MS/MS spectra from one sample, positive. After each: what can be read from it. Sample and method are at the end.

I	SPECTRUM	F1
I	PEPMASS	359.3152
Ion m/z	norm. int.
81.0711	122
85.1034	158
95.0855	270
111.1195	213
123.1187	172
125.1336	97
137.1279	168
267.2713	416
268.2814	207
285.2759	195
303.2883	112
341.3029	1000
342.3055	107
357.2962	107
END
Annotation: Tentatively the lipid MG 18:0 (C21H42O4, [M+H]+). Estimated probability 0.56. RT 5.5 min.
Annotated peaks: 81.0711: C6H9+ | 95.0855: C7H11+ | 123.1187: C9H15+ | 125.1336: C9H17+ | 267.2713: C18H35O+ (C3H8O3 lost) | 285.2759: C18H37O2+ (C3H6O2 lost) | 303.2883: C18H39O3+ (C3H4O lost) | 341.3029: C21H41O3+ (H2O lost)

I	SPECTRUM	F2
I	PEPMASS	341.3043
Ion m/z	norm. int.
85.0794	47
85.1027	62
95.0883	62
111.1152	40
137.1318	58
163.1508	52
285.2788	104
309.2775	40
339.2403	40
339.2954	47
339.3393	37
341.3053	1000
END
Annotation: Tentative composition C21H41O3+. Estimated probability 0.71. RT 5.5 min.
Annotated peaks: 85.1027: C6H13+ | 111.1152: C8H15+ | 137.1318: C10H17+ | 285.2788: C18H37O2+ (C3H4O lost) | 309.2775: C20H37O2+ (CH4O lost) | 341.3053: precursor
Possible structures for C21H40O3 [M+H]+ (probability): 2-methoxyethyl (Z)-octadec-9-enoate, CCCCCCCCC=CCCCCCCCC(=O)OCCOC, p=16% | Glycidyl stearate, CCCCCCCCCCCCCCCCCC(=O)OCC1CO1, p=11% | Eicosanoic acid, 11-oxo-, methyl ester, CCCCCCCCCC(=O)CCCCCCCCCC(=O)OC, p=4% | other, p=69%

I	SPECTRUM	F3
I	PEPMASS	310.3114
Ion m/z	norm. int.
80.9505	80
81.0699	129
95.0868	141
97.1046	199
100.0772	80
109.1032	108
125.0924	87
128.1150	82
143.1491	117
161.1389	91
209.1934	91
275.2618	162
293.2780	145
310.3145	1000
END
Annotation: Tentative composition C20H40NO+. A better scan would help confirm this. RT 5.6 min.

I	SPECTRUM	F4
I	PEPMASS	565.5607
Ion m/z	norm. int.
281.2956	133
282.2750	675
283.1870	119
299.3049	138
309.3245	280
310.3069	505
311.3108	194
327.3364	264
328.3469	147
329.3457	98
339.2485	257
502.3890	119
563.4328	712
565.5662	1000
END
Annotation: Tentative composition C36H73N2O2+. A better scan would help confirm this. RT 5.6 min.

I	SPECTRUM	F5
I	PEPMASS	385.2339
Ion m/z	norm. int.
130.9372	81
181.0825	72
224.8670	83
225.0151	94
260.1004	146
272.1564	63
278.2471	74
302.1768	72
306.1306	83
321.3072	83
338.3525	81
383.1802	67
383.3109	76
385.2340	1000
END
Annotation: Tentative composition C22H34NaO4+. A better scan would help confirm this. RT 5.6 min.

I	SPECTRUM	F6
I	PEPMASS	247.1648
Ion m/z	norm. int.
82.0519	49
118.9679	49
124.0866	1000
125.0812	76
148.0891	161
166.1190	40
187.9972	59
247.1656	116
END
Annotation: Tentative composition C12H19N6+. Estimated probability 0.85. RT 5.6 min.
Annotated peaks: 124.0866: C6H10N3+ (C6H9N3 lost) | 125.0812: C5H9N4+ (C7H10N2 lost) | 247.1656: precursor

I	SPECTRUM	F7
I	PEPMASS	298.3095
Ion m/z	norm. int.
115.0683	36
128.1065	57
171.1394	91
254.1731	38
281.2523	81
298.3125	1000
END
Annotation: Tentative composition C19H40NO+. RT 5.7 min.

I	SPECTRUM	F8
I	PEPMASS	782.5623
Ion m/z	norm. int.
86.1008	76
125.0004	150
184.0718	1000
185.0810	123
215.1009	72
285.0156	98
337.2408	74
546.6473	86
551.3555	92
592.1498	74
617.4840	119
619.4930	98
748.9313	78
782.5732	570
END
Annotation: Tentatively the lipid PC 36:4 (C44H80NO8P, [M+H]+). Estimated probability 0.61. RT 5.7 min.
Annotated peaks: 125.0004: C2H6O4P+ | 184.0718: C5H15NO4P+ | 185.0810: C9H13O4+ | 782.5732: precursor

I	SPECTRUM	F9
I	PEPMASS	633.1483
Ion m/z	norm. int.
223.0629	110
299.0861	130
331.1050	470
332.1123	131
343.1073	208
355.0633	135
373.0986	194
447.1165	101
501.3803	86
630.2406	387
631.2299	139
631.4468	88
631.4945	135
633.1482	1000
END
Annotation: Tentative composition C27H30NaO16+. Another ion of the same compound would help confirm this. Estimated probability 0.69. RT 5.7 min.
Annotated peaks: 331.1050: C14H19O9+ | 447.1165: C18H23O13+ (C9H7NaO3 lost) | 633.1482: precursor

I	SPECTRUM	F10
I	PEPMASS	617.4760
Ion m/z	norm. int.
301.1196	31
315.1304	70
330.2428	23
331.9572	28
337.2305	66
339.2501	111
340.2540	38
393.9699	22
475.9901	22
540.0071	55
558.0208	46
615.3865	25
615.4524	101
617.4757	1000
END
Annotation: Tentative composition C36H66NaO6+. A better scan would help confirm this. RT 5.8 min.

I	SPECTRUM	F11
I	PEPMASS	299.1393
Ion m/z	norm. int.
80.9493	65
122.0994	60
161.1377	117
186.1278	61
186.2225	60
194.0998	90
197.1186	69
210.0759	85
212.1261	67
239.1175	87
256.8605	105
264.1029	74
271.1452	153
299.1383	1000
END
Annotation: Tentative composition C17H19N2O3+. A better scan would help confirm this. RT 5.8 min.

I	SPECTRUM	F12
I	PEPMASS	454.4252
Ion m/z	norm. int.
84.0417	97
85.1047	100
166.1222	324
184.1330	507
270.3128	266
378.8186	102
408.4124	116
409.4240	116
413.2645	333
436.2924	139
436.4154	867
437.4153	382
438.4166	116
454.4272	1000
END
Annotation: Tentative composition C28H56NO3+. Estimated probability 0.77. RT 5.9 min.
Annotated peaks: 166.1222: C10H16NO+ | 184.1330: C10H18NO2+ | 270.3128: C18H40N+ (C10H16O3 lost) | 436.4154: C28H54NO2+ (H2O lost) | 454.4272: precursor

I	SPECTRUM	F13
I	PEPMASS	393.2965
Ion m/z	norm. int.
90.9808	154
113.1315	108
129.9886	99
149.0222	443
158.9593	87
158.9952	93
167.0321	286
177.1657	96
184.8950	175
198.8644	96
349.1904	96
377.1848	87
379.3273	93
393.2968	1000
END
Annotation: Tentative composition C22H42NaO4+. A better scan would help confirm this. RT 5.9 min.

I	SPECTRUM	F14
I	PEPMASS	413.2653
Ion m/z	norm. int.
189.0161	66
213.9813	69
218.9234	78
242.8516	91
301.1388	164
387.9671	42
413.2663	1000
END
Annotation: [M+Na]+ of C24H38O4; a weak lead is Dioctyl Phthalate, CCCCCCCCOC(=O)c1ccccc1C(=O)OCCCCCCCC or something close to it. RT 5.9 min.

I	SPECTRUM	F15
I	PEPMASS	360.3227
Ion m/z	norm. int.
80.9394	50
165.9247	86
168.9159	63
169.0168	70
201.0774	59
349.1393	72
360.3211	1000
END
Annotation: The ion is C22H43NNaO+. Another ion of the same compound would help confirm this. RT 5.9 min.

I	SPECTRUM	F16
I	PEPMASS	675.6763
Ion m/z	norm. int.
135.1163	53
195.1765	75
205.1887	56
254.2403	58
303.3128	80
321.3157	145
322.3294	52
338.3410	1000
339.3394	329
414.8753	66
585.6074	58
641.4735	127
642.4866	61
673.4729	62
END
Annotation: The ion is C44H87N2O2+. A better scan would help confirm this. Estimated probability 0.95. RT 5.9 min.
Annotated peaks: 135.1163: C10H15+ | 195.1765: C13H23O+ | 205.1887: C10H25N2O2+ | 321.3157: C22H41O+ | 338.3410: C22H44NO+ | 339.3394: C21H43N2O+ | 585.6074: C40H77N2+ (C4H10O2 lost)

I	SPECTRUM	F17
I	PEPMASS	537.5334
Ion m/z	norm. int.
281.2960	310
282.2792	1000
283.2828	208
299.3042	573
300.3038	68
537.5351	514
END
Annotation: [M+H]+ of C34H68N2O2; a weak lead is N-[2-(hexadecanoylamino)ethyl]hexadecanamide, CCCCCCCCCCCCCCCC(=O)NCCNC(=O)CCCCCCCCCCCCCCC or something close to it. Class: Fatty Acyls. Estimated probability 0.67. RT 6.0 min.
Annotated peaks: 281.2960: C18H37N2+ | 282.2792: C18H36NO+ | 299.3042: C18H39N2O+ | 537.5351: precursor
Possible structures for C34H68N2O2 [M+H]+ (probability): N-[2-(hexadecanoylamino)ethyl]hexadecanamide, CCCCCCCCCCCCCCCC(=O)NCCNC(=O)CCCCCCCCCCCCCCC, p=67% | other, p=33%

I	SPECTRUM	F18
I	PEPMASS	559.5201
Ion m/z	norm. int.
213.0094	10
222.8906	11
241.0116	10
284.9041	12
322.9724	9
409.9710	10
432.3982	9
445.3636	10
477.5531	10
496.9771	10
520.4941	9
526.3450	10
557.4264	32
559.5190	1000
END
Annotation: The ion is C34H68N2NaO2+. Another ion of the same compound would help confirm this. RT 6.0 min.

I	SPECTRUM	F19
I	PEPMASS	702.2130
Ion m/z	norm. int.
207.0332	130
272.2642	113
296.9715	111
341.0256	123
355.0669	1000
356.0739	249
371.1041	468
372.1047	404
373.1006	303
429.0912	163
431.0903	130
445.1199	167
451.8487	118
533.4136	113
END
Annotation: Likely siloxane background ion. A better scan would help confirm this. Estimated probability 0.93. RT 6.1 min.

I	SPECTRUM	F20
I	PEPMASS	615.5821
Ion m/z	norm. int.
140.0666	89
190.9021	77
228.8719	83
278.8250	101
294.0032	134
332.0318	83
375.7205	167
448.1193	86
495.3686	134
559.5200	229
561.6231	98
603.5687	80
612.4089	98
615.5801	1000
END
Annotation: Tentative composition C38H76N2NaO2+. Another ion of the same compound would help confirm this. RT 6.2 min.

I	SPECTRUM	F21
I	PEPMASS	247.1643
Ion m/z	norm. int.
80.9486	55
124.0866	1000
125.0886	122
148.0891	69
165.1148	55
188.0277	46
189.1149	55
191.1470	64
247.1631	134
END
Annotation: Tentative composition C12H19N6+. Estimated probability 0.74. RT 6.3 min.
Annotated peaks: 124.0866: C6H10N3+ (C6H9N3 lost) | 165.1148: C8H13N4+ (C4H6N2 lost) | 189.1149: C10H13N4+ (C2H6N2 lost)

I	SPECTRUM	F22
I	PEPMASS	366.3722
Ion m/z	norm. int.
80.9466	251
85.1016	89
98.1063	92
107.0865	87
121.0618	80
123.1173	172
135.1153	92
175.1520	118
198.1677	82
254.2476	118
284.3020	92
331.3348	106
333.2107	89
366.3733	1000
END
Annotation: The ion is C24H48NO+. A better scan would help confirm this. RT 6.3 min.

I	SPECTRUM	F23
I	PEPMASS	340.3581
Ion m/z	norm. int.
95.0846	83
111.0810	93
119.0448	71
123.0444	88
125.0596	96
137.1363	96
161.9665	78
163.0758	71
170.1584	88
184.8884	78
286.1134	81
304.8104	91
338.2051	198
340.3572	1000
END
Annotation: Tentative composition C22H46NO+. A better scan would help confirm this. RT 6.3 min.

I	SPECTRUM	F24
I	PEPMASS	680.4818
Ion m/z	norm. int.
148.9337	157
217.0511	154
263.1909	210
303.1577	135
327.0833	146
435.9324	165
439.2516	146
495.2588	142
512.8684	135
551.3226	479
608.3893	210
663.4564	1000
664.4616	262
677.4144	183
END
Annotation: Tentative composition C42H67NO4P+. A better scan would help confirm this. RT 6.4 min.

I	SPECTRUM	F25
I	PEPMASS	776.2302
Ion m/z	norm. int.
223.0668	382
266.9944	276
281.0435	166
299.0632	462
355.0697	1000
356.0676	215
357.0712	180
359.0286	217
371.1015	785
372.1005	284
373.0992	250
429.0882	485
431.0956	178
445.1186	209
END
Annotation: Likely siloxane background ion. A better scan would help confirm this. Estimated probability 0.88. RT 6.4 min.

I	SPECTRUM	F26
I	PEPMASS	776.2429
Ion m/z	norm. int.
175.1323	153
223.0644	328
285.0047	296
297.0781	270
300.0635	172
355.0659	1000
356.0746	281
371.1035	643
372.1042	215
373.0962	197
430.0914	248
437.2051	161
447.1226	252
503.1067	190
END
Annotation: Likely siloxane background ion. A better scan would help confirm this. Estimated probability 0.67. RT 6.4 min.

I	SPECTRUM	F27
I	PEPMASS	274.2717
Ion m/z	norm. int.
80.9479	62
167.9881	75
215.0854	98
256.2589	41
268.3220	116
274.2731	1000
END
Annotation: Tentative composition C16H36NO2+. A better scan would help confirm this. RT 6.7 min.

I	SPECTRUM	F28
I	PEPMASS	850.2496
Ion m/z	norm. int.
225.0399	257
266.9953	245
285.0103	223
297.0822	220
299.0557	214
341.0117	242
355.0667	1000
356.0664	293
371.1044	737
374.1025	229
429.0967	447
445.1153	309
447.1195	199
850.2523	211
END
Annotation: Likely siloxane background ion. A better scan would help confirm this. Estimated probability 0.93. RT 6.8 min.

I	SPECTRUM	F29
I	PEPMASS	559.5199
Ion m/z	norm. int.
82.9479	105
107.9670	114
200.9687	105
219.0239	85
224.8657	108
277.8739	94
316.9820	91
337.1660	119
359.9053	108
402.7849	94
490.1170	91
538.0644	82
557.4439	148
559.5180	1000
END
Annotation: Tentative composition C34H68N2NaO2+. Another ion of the same compound would help confirm this. RT 6.8 min.

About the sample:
Species: Homo sapiens
MS platform: maXis
Preparation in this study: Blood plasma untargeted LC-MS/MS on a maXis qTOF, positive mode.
Method: LC-MS/MS positive mode maXis
Treatment: probe drugs (omeprazole, dextromethorphan, caffeine, midazolam)
Clinical group: before antibiotics
Material: blood plasma
Time: 030 min after dosing
Data set: INN - Drug Metabolism Blood
Keywords: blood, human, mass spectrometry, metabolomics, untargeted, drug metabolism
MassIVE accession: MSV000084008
